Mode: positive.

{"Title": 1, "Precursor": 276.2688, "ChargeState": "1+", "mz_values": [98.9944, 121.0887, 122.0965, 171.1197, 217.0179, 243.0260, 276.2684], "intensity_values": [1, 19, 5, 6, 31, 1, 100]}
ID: Ion formula probably C19H34N+. It comes off at 4.6 min.

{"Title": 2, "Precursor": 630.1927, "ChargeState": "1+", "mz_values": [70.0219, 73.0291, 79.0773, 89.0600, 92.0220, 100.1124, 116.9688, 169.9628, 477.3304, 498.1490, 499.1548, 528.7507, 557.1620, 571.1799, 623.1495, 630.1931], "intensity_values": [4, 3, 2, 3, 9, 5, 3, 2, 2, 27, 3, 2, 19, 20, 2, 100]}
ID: Low-mass fragments fit 100.1124 C6H14N+, 89.0600 C4H9O2+, 73.0291 C3H5O2+. It comes off at 4.7 min.

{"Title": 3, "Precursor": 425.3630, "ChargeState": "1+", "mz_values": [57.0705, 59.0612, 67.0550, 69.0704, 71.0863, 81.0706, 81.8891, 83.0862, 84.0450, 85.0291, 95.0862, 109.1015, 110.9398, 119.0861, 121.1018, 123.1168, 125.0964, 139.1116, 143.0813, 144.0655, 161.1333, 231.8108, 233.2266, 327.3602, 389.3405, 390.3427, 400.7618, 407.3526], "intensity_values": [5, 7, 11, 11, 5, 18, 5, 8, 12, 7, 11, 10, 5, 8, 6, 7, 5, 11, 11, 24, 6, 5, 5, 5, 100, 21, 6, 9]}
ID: Ion formula probably C26H49O4+. It comes off at 4.7 min.

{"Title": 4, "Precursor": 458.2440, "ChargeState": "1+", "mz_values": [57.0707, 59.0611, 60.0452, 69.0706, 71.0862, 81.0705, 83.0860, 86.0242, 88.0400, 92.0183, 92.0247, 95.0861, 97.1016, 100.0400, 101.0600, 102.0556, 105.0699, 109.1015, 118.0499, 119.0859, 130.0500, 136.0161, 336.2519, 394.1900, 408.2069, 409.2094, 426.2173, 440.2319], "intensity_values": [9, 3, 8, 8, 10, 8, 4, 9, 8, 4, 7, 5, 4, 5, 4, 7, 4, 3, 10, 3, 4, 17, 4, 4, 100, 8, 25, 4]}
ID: Formula candidates: C19H42NO7P2+, score 0.30. Low-mass fragments fit 118.0499 C4H8NO3+, 102.0556 C4H8NO2+, 92.0247 C4H2N3+, 88.0400 C3H6NO2+, 86.0242 C3H4NO2+, 81.0705 C6H9+, 71.0862 C5H11+, 69.0706 C5H9+. It comes off at 4.6 min.

{"Title": 5, "Precursor": 340.2848, "ChargeState": "1+", "mz_values": [55.0550, 57.0707, 59.0500, 67.0550, 69.0706, 71.0862, 81.0704, 83.0859, 85.1020, 95.0859, 97.1014, 103.0756, 109.1016, 111.1173, 121.0649, 121.1012, 123.1170, 128.1066, 137.0530, 165.0909, 195.0368, 197.1170, 254.2941, 295.2998, 299.2568, 340.2896], "intensity_values": [6, 39, 32, 4, 21, 71, 16, 19, 38, 27, 17, 43, 24, 5, 34, 6, 8, 4, 4, 17, 7, 100, 6, 23, 8, 6], "ion": ["C4H7+", "C4H9+", "C3H7O+", "", "C5H9+", "C5H11+", "C6H9+", "C6H11+", "C6H13+", "C7H11+", "C7H13+", "C5H11O2+", "C8H13+", "C8H15+", "C8H9O+", "C9H13+", "C9H15+", "", "", "C10H13O2+", "", "C11H17O3+", "", "", "", "precursor"]}
ID: Ion C20H38NO3+, likely [M+NH4]+ of C20H34O3; structure open. Estimated probability 0.78. It comes off at 4.6 min.

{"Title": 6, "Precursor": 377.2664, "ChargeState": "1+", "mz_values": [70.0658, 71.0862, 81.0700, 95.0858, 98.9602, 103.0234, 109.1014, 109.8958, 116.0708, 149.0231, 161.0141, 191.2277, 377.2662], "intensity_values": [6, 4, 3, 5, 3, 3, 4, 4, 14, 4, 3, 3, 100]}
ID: Low-mass fragments fit 116.0708 C5H10NO2+, 109.1014 C8H13+, 95.0858 C7H11+, 81.0700 C6H9+, 71.0862 C5H11+, 70.0658 C4H8N+. Often a marker: 70.0658 (proline immonium); isomers are possible. It comes off at 4.7 min.

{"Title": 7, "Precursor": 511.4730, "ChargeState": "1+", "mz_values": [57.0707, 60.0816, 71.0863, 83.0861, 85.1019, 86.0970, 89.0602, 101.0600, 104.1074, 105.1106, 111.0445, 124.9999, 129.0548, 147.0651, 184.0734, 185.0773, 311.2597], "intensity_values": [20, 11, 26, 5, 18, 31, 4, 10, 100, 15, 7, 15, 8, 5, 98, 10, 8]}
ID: Low-mass fragments fit 129.0548 C6H9O3+, 111.0445 C6H7O2+, 104.1074 C5H14NO+, 101.0600 C5H9O2+, 86.0970 C5H12N+, 85.1019 C6H13+, 71.0863 C5H11+. Often a marker: 104.1074 (choline); isomers are possible. It comes off at 4.7 min.

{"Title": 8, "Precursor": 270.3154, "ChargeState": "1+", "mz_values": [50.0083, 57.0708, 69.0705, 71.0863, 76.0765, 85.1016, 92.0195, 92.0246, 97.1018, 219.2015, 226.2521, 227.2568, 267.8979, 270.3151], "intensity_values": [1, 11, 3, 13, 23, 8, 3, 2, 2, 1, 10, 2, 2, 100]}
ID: Ion formula probably C18H40N+. The call may need more than this one scan. It comes off at 4.7 min.

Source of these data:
Species: Homo sapiens
Mass spectrometer: Q-Exactive MS
Study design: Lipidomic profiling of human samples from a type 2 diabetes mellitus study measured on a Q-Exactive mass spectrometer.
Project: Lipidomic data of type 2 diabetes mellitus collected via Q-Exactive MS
Keywords: metabolomics
Repository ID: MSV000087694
